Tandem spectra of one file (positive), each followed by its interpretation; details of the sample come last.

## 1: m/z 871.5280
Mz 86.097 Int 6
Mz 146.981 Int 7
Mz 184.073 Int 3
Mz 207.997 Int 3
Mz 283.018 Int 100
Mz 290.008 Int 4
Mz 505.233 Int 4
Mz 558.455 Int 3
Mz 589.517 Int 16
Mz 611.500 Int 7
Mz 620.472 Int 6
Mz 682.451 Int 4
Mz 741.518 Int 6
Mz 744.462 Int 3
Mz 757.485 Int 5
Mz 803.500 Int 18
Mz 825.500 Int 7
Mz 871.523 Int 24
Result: Probably PI 35:2, C44H81O13P, as [M+Na]+. Observed at 527 s. Collision energy 25.
Assigned peaks: m/z 871.523 precursor | m/z 589.517 C36H70NaO4+ | m/z 283.018 C6H13NaO9P+ | m/z 146.981 C2H5NaO4P+

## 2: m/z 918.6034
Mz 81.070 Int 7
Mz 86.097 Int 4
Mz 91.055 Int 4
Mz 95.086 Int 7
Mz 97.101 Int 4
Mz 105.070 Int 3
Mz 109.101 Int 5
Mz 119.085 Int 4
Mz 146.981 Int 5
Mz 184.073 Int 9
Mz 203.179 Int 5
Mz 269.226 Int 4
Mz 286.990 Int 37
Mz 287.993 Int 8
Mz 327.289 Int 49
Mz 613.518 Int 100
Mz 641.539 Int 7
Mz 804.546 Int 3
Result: Small ions: 95.086 C7H11+, 81.070 C6H9+. Observed at 532 s. Collision energy 25.

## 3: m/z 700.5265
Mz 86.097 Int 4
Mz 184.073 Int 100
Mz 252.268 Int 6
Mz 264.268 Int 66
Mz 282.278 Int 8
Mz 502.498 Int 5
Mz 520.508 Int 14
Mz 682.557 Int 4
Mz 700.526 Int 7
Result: Ion formula probably C39H75NO7P+. The spectrum may be mixed. Observed at 539 s. Collision energy 25.
Assigned peaks: m/z 700.526 precursor | m/z 520.508 C34H66NO2+ | m/z 502.498 C34H64NO+ | m/z 282.278 C18H36NO+ | m/z 264.268 C18H34N+ | m/z 184.073 C5H15NO4P+ | m/z 86.097 C5H12N+

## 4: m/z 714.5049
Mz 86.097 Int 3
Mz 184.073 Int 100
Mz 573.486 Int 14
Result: Ion formula probably C39H73NO8P+. Likely class: Glycerophospholipids. The spectrum may be mixed. Observed at 540 s. Collision energy 25.
Assigned peaks: m/z 573.486 C37H65O4+ | m/z 184.073 C5H15NO4P+

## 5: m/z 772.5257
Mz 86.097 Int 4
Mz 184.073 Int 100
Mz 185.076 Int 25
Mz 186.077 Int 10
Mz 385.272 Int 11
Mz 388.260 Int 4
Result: Ion formula probably C45H75NO7P+. Another ion of the same compound would help confirm this. The spectrum may be mixed. Observed at 559 s. Collision energy 25.
Assigned peaks: m/z 385.272 C18H42O6P+ | m/z 184.073 C5H15NO4P+ | m/z 86.097 C5H12N+

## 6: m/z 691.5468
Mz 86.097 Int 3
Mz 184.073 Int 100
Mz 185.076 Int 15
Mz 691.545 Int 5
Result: Ion formula C38H77NO7P+; adduct and structure open. Likely class: Glycerophospholipids. What was isolated is the M+1 isotope of that ion. Observed at 563 s. Collision energy 25.

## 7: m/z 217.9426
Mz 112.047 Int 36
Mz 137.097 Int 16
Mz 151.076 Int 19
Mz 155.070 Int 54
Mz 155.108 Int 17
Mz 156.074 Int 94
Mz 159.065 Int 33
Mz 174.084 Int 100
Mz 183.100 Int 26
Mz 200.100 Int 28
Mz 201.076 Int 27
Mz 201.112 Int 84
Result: Not annotated. The spectrum may be mixed. Observed at 564 s. Collision energy 25.

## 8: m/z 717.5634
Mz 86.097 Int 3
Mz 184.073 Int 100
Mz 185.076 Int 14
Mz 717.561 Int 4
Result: Probably PC O-32:2, C40H78NO7P, as [M+H]+. What was isolated is the M+1 isotope of that ion. Observed at 568 s. Collision energy 25.

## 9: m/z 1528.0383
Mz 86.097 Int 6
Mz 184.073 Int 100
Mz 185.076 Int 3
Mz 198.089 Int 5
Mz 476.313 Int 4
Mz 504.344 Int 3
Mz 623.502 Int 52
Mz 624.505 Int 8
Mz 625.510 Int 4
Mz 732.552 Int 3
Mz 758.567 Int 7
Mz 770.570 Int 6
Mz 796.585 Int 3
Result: Tentatively the lipid PE 38:6 (C43H74NO8P, [2M+H]+). Another ion of the same compound would help confirm this. Observed at 570 s. Collision energy 25.
Assigned peaks: m/z 198.089 C6H17NO4P+ | m/z 184.073 C5H15NO4P+ | m/z 86.097 C5H12N+

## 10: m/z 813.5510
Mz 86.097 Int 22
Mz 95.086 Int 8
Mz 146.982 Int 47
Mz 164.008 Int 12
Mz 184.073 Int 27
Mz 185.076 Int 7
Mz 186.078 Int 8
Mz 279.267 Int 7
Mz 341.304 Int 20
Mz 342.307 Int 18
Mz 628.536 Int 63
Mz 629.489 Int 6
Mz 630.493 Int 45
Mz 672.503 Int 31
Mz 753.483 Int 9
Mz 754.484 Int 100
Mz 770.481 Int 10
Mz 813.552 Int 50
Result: Small ions: 95.086 C7H11+, 86.097 C5H12N+. Observed at 575 s. Collision energy 25.

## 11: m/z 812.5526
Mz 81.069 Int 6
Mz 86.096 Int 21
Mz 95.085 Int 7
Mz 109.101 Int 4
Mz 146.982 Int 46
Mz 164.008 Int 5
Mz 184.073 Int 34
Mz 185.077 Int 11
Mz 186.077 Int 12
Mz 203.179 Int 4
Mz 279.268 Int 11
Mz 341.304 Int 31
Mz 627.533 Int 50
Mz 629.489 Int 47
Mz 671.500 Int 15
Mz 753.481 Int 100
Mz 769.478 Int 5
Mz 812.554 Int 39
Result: Probably PC O-38:7, C46H80NO7P, as [M+Na]+. Another ion of the same compound would help confirm this. Observed at 577 s. Collision energy 25.
Assigned peaks: m/z 812.554 precursor | m/z 753.481 C43H71NaO7P+ (C3H9N lost) | m/z 341.304 C21H41O3+ | m/z 279.268 C19H35O+ | m/z 203.179 C15H23+ | m/z 164.008 C2H8NNaO4P+ | m/z 146.982 C2H5NaO4P+ | m/z 86.096 C5H12N+ | m/z 81.069 C6H9+

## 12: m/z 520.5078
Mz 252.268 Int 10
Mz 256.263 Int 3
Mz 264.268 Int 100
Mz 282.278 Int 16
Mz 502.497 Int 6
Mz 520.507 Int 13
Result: Ion formula C34H66NO2+; adduct and structure open. Observed at 578 s. Collision energy 25.

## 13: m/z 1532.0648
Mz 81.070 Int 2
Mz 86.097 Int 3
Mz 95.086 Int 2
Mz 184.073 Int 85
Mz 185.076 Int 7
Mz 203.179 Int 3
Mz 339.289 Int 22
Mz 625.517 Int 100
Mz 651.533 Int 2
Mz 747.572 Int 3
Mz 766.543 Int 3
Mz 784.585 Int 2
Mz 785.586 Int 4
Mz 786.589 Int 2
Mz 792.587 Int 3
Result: Ion formula probably C86H153N2O16P2+. Likely class: Glycerophospholipids. Another ion of the same compound would help confirm this. Observed at 591 s. Collision energy 25.
Assigned peaks: m/z 339.289 C21H39O3+ | m/z 184.073 C5H15NO4P+

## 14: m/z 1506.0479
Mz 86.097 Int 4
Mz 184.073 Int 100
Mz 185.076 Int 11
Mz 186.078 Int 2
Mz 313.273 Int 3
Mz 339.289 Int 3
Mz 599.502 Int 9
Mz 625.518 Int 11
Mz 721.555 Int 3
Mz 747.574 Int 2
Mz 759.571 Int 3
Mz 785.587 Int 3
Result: Tentatively the lipid PE 36:3 (C41H76NO8P, [2M+Na]+). Another ion of the same compound would help confirm this. Observed at 592 s. Collision energy 25.

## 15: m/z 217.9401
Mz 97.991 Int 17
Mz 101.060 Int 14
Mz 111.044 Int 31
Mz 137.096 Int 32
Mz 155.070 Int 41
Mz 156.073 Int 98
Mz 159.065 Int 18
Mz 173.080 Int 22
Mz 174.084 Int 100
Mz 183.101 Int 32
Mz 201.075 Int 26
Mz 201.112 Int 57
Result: No confident match or formula. Observed at 600 s. Collision energy 25.

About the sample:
Sample origin: Homo sapiens
Acquired on: ABI Sciex 6600 TripleTOF
Study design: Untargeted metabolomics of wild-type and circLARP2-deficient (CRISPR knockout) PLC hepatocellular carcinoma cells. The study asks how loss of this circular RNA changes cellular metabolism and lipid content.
Material: Cultured cells
Genotype: wild type
Strain: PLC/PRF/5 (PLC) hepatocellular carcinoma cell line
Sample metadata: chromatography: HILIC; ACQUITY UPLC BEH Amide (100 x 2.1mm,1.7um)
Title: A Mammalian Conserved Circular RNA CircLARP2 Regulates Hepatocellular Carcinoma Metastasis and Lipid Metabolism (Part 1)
